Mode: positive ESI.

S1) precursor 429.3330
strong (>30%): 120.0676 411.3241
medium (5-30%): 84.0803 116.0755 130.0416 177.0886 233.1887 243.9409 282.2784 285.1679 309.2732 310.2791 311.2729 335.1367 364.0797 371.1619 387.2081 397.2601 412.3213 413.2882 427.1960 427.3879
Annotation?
Neutral losses: H2O to 411.3241. Tentative composition C23H45N2O5+. This scan alone may not settle the call. RT = 393 s

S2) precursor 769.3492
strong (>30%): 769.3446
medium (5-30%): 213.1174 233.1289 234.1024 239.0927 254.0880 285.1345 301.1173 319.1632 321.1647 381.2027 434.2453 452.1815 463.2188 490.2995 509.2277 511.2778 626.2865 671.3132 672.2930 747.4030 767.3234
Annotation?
Ion C39H50N6NaO9+, likely [M+Na]+ of C39H50N6O9; structure open. This ion alone may not settle the call. RT = 224 s

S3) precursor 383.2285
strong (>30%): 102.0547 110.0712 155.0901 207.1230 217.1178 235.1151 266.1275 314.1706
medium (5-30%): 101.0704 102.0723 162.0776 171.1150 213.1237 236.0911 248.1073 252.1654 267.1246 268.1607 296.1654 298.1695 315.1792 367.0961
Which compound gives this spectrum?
Low-mass fragments fit 102.0547 C4H8NO2+, 101.0704 C4H9N2O+. No confident formula. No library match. RT = 135 s

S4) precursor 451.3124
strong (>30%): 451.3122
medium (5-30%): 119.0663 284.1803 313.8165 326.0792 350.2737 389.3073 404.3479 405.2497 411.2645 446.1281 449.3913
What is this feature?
Tentative composition C23H44N2NaO5+. This ion alone may not settle the call. RT = 394 s

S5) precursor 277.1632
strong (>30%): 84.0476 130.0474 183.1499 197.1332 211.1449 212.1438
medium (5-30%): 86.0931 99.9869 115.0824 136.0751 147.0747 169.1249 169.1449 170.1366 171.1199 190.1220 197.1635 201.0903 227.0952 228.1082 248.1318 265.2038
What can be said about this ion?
No confident formula. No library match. RT = 148 s

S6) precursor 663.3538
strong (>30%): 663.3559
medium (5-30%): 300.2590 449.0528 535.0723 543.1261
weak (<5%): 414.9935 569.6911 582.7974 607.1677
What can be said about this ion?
Ion formula C30H56NaO14+; adduct and structure open. This ion alone may not settle the call. RT = 328 s

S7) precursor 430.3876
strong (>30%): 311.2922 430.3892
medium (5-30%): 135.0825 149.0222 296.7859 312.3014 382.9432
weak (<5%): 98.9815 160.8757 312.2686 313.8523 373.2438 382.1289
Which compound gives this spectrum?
Tentative composition C25H52NO4+. This scan alone may not settle the call. RT = 416 s

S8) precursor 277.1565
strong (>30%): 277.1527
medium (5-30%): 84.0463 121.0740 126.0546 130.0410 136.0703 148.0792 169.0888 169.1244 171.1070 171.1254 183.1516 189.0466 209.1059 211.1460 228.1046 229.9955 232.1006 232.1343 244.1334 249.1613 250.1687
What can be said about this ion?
Neutral losses: CO to 249.1613, CH3NO to 232.1343, C2H7N to 232.1006. No confident formula. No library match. RT = 147 s

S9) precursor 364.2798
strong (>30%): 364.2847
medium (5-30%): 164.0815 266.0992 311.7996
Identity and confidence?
Ion formula C20H39NNaO3+; adduct and structure open. This ion alone may not settle the call. RT = 432 s

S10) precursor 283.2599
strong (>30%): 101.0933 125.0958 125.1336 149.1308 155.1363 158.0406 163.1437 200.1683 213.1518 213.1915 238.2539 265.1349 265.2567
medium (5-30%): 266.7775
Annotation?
Tentative composition C18H35O2+. This scan alone may not settle the call. Much of the strong signal is not assigned to this ion. RT = 464 s

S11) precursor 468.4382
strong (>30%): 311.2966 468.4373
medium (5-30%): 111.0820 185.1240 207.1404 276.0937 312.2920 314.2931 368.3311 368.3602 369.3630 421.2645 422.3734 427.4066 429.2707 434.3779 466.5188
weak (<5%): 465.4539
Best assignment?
Ion formula C29H58NO3+; adduct and structure open. This scan alone may not settle the call. RT = 443 s

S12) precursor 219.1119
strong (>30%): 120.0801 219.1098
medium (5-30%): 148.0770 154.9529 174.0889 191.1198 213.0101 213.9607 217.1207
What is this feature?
Neutral losses: CH3NO to 174.0889. Ion C12H15N2O2+, likely [M+H]+ of C12H14N2O2; structure open. RT = 142 s

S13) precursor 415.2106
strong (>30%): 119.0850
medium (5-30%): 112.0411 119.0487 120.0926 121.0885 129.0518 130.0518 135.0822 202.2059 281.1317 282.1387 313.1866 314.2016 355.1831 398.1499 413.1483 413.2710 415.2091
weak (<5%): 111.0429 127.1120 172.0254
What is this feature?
Ion C24H31O6+, likely [M+H]+ of C24H30O6; structure open. RT = 311 s

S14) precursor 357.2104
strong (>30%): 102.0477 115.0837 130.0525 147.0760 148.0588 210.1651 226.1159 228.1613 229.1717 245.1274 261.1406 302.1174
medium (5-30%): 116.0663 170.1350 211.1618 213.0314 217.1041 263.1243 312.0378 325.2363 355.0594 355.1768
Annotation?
Ion formula C16H29N4O5+; adduct and structure open. This scan alone may not settle the call. RT = 138 s

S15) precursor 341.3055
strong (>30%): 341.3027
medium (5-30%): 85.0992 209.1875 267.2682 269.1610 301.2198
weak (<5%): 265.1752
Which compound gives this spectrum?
Tentative composition C21H41O3+. This ion alone may not settle the call. RT = 469 s

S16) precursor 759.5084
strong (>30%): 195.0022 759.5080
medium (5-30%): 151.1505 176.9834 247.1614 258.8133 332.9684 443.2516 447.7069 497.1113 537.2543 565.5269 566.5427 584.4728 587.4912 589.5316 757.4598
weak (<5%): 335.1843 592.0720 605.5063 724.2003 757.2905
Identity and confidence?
Tentative composition C39H77NaO10P+. RT = 494 s

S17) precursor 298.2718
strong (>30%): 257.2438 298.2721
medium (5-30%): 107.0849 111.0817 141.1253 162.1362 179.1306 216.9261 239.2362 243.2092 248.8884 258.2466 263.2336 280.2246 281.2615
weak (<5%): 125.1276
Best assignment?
Neutral losses: H2O + NH3 to 263.2336. Tentative composition C18H36NO2+. This scan alone may not settle the call. RT = 369 s

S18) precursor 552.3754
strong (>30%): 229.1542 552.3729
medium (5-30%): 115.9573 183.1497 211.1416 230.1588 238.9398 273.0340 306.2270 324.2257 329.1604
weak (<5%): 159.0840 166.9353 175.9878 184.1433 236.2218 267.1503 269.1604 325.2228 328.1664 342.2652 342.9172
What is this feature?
Tentative composition C28H50N5O6+. RT = 213 s.
Structure candidates for C28H49N5O6 [M+H]+, most likely first: CCC(C)C(N)C(=O)N1CCCC1C(=O)NC(C(=O)N1CCCC1C(=O)NC(C(=O)O)C(C)CC)C(C)CC (in silico): 0.18; other: 0.82

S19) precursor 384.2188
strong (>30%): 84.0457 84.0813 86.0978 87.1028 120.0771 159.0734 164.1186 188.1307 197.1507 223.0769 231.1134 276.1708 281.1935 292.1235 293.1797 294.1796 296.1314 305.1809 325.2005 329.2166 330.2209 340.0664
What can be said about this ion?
Low-mass fragments fit 86.0978 C5H12N+, 84.0813 C5H10N+, 84.0457 C4H6NO+. Often a marker: 86.0978 (leucine or isoleucine immonium), 84.0813 (lysine or pipecolate immonium), 84.0457 (glutamate or glutamine fragment); isomers are possible. No confident formula. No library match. RT = 178 s

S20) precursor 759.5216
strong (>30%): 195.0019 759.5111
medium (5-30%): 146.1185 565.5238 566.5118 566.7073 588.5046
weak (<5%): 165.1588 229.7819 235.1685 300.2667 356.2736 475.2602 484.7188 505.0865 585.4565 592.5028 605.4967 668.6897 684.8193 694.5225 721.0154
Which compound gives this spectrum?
Tentative composition C39H77NaO10P+. RT = 497 s

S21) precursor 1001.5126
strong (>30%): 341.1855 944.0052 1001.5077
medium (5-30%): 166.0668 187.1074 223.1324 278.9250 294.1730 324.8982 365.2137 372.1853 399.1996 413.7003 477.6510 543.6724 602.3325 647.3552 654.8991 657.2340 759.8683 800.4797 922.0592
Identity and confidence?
Tentative composition C50H69N10O12+. This scan alone may not settle the call. RT = 198 s.
Structure candidates for C50H68N10O12 [M+H]+, most likely first: CCC(C)C(NC(=O)C1CCCN1C(=O)CNC(=O)C1CCCN1C(=O)C(Cc1ccccc1)NC(=O)C1CCCN1C(=O)C(N)Cc1ccc(O)cc1)C(=O)N1CCCC1C(=O)NC(CC(N)=O)C(=O)O: 0.22; other: 0.78

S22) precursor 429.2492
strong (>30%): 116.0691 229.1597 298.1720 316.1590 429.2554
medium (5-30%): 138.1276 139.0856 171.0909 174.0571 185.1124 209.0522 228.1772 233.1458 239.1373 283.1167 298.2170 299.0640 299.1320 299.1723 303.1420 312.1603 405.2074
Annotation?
Low-mass fragments fit 138.1276 C9H16N+, 116.0691 C5H10NO2+. No confident formula. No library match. RT = 219 s

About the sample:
Organism or sample type: Staphylococcus aureus
MS platform: maXis
Preparation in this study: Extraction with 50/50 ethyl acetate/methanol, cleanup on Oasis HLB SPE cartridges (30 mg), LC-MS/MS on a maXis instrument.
This injection: extract: ethyl acetate/methanol 50/50, SPE Oasis HLB; material: bacterial isolate extract; clinical group: atopic dermatitis
Title: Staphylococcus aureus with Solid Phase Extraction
Tags: metabolomics, LC-MS
